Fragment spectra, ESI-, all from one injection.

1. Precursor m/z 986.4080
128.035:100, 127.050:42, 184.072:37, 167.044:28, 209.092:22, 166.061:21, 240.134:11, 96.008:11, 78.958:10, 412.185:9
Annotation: Likely formula C39H61N11O19 ([M-H]-, ion C39H60N11O19-). Estimated probability 0.71.
Annotated peaks: m/z 96.008 C4H2NO2-; m/z 127.050 C5H7N2O2-; m/z 128.035 C5H6NO3-; m/z 166.061 C7H8N3O2-; m/z 167.044 C7H7N2O3-; m/z 184.072 C7H10N3O3-; m/z 209.092 C10H13N2O3-; m/z 240.134 C11H18N3O3-

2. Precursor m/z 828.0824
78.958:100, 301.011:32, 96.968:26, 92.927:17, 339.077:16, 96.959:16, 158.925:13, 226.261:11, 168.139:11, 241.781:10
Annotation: Ion formula probably C23H34N7NaO17P3S-. Another ion of the same compound would help confirm this. Estimated probability 0.70.
Annotated peaks: m/z 78.958 O3P-; m/z 96.959 HO4S-; m/z 96.968 H2O4P-; m/z 168.139 C10H18NO-

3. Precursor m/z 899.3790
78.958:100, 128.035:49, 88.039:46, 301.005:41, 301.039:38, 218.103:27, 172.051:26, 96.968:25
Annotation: No formula scored well. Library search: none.

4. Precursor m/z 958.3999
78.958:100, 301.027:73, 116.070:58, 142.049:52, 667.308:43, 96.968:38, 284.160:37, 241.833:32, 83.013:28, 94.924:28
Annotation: No formula scored well. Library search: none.

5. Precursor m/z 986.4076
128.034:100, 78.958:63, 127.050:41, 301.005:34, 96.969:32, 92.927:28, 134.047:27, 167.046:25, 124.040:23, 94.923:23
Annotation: Ion formula probably C39H60N11O19-. This scan alone may not settle the call.

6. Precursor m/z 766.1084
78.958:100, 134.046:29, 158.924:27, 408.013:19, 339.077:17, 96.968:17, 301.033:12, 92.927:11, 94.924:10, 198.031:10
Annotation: [M-H]- of C21H36N7O16P3S; probably Coenzyme a, CC(C)(COP(=O)(O)OP(=O)(O)OCC1OC(n2cnc3c(N)ncnc32)C(O)C1OP(=O)(O)O)C(O)C(=O)NCCC(=O)NCCS or a near isomer. Likely class: Purine nucleotides. Estimated probability 0.87.
Candidates for C21H36N7O16P3S [M-H]-, with the chance of each: Coenzyme a, CC(C)(COP(=O)(O)OP(=O)(O)OCC1OC(n2cnc3c(N)ncnc32)C(O)C1OP(=O)(O)O)C(O)C(=O)NCCC(=O)NCCS (0.29); CC(C)(COP(=O)(O)OP(=O)(O)OCC1OC(n2cnc3c(N)ncnc32)C(OP(=O)(O)O)C1O)C(O)C(=O)NCCC(=O)NCCS (0.09); none of these (0.62)
Annotated peaks: m/z 78.958 O3P-; m/z 96.968 H2O4P-

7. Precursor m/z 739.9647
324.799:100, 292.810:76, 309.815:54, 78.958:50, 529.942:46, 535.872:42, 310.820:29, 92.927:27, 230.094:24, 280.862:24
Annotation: No formula scored well. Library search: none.

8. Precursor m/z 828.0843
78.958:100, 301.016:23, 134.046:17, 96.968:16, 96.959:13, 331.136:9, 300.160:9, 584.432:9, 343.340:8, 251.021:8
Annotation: Ion formula probably C23H34N7NaO17P3S-. Another ion of the same compound would help confirm this. Estimated probability 0.70.
Annotated peaks: m/z 78.958 O3P-; m/z 96.959 HO4S-; m/z 96.968 H2O4P-

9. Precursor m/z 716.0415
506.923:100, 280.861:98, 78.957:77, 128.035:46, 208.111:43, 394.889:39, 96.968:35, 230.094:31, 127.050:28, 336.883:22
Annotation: No formula scored well. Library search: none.

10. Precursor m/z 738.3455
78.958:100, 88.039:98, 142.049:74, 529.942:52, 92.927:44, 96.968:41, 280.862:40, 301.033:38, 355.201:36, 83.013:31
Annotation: Tentative formulas, best first: C33H57NO15P- (54% of fragment height). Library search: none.

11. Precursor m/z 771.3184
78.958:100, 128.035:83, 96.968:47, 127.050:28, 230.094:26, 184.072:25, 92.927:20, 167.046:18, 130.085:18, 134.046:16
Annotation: No formula scored well. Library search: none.

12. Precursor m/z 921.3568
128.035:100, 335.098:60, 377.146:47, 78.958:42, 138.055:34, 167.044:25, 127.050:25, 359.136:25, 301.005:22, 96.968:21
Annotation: No formula scored well. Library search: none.

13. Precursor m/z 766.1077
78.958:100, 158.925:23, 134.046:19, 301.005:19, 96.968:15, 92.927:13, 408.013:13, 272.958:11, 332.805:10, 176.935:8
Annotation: [M-H]- of C21H36N7O16P3S: Coenzyme a, CC(C)(COP(=O)(O)OP(=O)(O)OCC1OC(n2cnc3c(N)ncnc32)C(O)C1OP(=O)(O)O)C(O)C(=O)NCCC(=O)NCCS, or an isomer much like it. Likely class: Purine nucleotides. This scan alone may not settle the call. Estimated probability 0.93.
Candidates for C21H36N7O16P3S [M-H]-, with the chance of each: Coenzyme a, CC(C)(COP(=O)(O)OP(=O)(O)OCC1OC(n2cnc3c(N)ncnc32)C(O)C1OP(=O)(O)O)C(O)C(=O)NCCC(=O)NCCS (0.39); CC(C)(COP(=O)(OCC1OC(n2cnc3c(N)ncnc32)C(O)C1OP(=O)(O)O)OP(=O)(O)O)C(O)C(=O)NCCC(=O)NCCS (0.10); CC(C)(COP(=O)(O)OP(=O)(O)OCC1OC(n2cnc3c(N)ncnc32)C(OP(=O)(O)O)C1O)C(O)C(=O)NCCC(=O)NCCS (0.07); none of these (0.44)
Annotated peaks: m/z 78.958 O3P-; m/z 96.968 H2O4P-

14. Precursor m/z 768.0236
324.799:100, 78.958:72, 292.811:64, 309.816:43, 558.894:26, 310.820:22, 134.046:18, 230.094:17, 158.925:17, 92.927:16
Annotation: No formula scored well. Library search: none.

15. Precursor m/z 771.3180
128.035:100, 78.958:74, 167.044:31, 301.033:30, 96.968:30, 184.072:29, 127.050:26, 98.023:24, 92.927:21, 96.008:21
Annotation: No formula scored well. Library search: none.

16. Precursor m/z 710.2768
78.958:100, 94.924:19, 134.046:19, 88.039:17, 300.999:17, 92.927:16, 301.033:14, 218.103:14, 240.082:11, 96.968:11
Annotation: No formula scored well. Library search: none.

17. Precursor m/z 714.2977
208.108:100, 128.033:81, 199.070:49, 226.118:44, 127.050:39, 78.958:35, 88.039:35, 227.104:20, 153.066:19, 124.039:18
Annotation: No formula scored well. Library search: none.

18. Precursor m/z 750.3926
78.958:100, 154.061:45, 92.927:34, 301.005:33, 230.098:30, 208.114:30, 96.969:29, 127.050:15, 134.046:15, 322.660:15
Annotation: No formula scored well. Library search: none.

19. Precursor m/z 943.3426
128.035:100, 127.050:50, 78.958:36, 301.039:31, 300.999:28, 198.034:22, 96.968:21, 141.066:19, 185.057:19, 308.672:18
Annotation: No formula scored well. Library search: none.

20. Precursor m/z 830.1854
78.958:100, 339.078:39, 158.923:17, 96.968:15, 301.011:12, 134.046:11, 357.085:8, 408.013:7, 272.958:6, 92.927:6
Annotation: Ion formula probably C27H42N7O17P2S-. Estimated probability 0.53.
Candidates for C27H43N7O17P2S [M-H]-, with the chance of each: CC(O)(CC(=O)O)CC(=O)SCCNC(=O)CCNC(=O)C(O)C(C)(C)COP(=O)(O)OP(=O)(O)OCC1OC(n2cnc3c(N)ncnc32)C(O)C1O (0.37); none of these (0.63)
Annotated peaks: m/z 78.958 O3P-; m/z 96.968 H2O4P-

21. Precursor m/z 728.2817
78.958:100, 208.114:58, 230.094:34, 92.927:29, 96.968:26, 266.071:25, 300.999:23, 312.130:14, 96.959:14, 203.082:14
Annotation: No formula scored well. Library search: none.

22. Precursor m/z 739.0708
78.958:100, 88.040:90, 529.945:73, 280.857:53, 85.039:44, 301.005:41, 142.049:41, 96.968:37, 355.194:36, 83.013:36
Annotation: No formula scored well. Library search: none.

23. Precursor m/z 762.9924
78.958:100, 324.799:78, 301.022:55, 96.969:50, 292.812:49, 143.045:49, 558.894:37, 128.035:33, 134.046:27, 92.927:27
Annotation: No formula scored well. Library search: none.

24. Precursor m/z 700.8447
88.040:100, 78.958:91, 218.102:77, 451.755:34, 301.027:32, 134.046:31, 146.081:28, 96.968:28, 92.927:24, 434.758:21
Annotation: No formula scored well. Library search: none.

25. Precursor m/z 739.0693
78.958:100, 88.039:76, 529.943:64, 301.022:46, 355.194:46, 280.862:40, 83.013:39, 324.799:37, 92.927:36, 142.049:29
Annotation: No formula scored well. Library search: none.

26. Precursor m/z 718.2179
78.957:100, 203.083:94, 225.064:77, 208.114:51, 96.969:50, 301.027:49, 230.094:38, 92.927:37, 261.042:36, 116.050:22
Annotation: No formula scored well. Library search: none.

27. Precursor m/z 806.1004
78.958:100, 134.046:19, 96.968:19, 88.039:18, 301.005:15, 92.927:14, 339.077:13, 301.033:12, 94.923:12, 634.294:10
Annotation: Ion formula probably C23H35N7O17P3S-. This scan alone may not settle the call. Estimated probability 0.72.
Candidates for C23H36N7O17P3S [M-H]-, with the chance of each: CC(=O)SC=CNC(=O)CCNC(=O)C(O)C(C)(C)COP(=O)(O)OP(=O)(O)OCC1OC(n2cnc3c(N)ncnc32)C(O)C1OP(=O)(O)O (0.10); CC(=O)SCCNC(=O)CCNC(=O)C(O)C(C)(C)COP(=O)(O)OP(=O)(O)OCC1OC(n2cnc3c(N)ncnc32)C(O)=C1OP(=O)(O)O (0.03); C=CC(=O)SCCNC(=O)CCNC(=O)C(O)C(C)(C)OP(=O)(O)OP(=O)(O)OCC1OC(n2cnc3c(N)ncnc32)C(O)C1OP(=O)(O)O (0.03); none of these (0.84)
Annotated peaks: m/z 78.958 O3P-; m/z 88.039 C3H6NO2-; m/z 96.968 H2O4P-

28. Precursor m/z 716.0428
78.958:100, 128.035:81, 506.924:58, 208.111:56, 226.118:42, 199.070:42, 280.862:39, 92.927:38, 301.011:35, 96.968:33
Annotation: No formula scored well. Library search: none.

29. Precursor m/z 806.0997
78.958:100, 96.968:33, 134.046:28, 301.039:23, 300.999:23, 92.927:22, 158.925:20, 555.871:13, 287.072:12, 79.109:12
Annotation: Likely formula C23H36N7O17P3S ([M-H]-, ion C23H35N7O17P3S-). Estimated probability 0.74.
Candidates for C23H36N7O17P3S [M-H]-, with the chance of each: CC(=O)SC=CNC(=O)CCNC(=O)C(O)C(C)(C)COP(=O)(O)OP(=O)(O)OCC1OC(n2cnc3c(N)ncnc32)C(O)C1OP(=O)(O)O (0.17); CC(=O)SCCNC(=O)CCNC(=O)C(O)C(C)(C)COP(=O)(O)OP(=O)(O)OCC1OC(n2cnc3c(N)ncnc32)C(O)=C1OP(=O)(O)O (0.05); C=CC(=O)SCCNC(=O)CCNC(=O)C(O)C(C)(C)OP(=O)(O)OP(=O)(O)OCC1OC(n2cnc3c(N)ncnc32)C(O)C1OP(=O)(O)O (0.05); CC(=O)SCCNC(=O)CCNC(=O)C(=O)C(C)(C)COP(=O)(O)OP(=O)(O)OCC1OC(n2cnc3c(N)ncnc32)C(O)C1OP(=O)(O)O (in silico) (0.03); none of these (0.70)
Annotated peaks: m/z 78.958 O3P-; m/z 96.968 H2O4P-

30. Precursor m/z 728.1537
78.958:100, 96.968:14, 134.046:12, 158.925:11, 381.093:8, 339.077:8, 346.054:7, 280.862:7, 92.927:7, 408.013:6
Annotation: [M-H]- of C23H37N7O14P2S; a weak lead is 3'-dephospho-acetyl-coenzyme A, CC(=O)SCCNC(=O)CCNC(=O)C(O)C(C)(C)COP(=O)(O)OP(=O)(O)OCC1OC(n2cnc3c(N)ncnc32)C(O)C1O or something close to it. Likely class: Fatty Acyls. Estimated probability 0.52.
Candidates for C23H37N7O14P2S [M-H]-, with the chance of each: 3'-dephospho-acetyl-coenzyme A, CC(=O)SCCNC(=O)CCNC(=O)C(O)C(C)(C)COP(=O)(O)OP(=O)(O)OCC1OC(n2cnc3c(N)ncnc32)C(O)C1O (0.43); none of these (0.57)
Annotated peaks: m/z 78.958 O3P-

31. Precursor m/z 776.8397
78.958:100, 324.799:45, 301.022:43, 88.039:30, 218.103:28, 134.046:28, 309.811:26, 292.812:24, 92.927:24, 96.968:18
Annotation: No formula scored well. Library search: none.

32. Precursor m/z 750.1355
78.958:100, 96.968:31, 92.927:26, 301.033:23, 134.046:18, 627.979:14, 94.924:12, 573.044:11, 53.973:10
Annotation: [M+Na-2H]- of C23H37N7O14P2S; a weak lead is 3'-dephospho-acetyl-coenzyme A, CC(=O)SCCNC(=O)CCNC(=O)C(O)C(C)(C)COP(=O)(O)OP(=O)(O)OCC1OC(n2cnc3c(N)ncnc32)C(O)C1O or something close to it. Another ion of the same compound would help confirm this. Estimated probability 0.51.
Annotated peaks: m/z 78.958 O3P-; m/z 96.968 H2O4P-

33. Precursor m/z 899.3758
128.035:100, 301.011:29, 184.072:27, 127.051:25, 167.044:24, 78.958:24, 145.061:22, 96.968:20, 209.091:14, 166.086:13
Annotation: No formula scored well. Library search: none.

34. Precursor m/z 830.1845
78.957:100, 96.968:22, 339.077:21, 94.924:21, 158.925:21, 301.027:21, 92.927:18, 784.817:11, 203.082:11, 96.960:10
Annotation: Ion formula probably C27H42N7O17P2S-. Estimated probability 0.53.
Candidates for C27H43N7O17P2S [M-H]-, with the chance of each: CC(O)(CC(=O)O)CC(=O)SCCNC(=O)CCNC(=O)C(O)C(C)(C)COP(=O)(O)OP(=O)(O)OCC1OC(n2cnc3c(N)ncnc32)C(O)C1O (0.37); none of these (0.63)
Annotated peaks: m/z 78.957 O3P-; m/z 96.968 H2O4P-

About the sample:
Source given for the study: Rattus norvegicus
Mass spectrometer: Thermo Q Exactive HF-X Orbitrap
Preparation in this study: Cells washed with PBS, quenched in methanol, extracted with methanol:water 4:1 by freeze-thaw, reconstituted in methanol:water 7:3. HSS T3 reversed-phase UPLC, Q Exactive HF-X, positive and negative ESI, full scan m/z 75-1000 with data-dependent MS2.
Method: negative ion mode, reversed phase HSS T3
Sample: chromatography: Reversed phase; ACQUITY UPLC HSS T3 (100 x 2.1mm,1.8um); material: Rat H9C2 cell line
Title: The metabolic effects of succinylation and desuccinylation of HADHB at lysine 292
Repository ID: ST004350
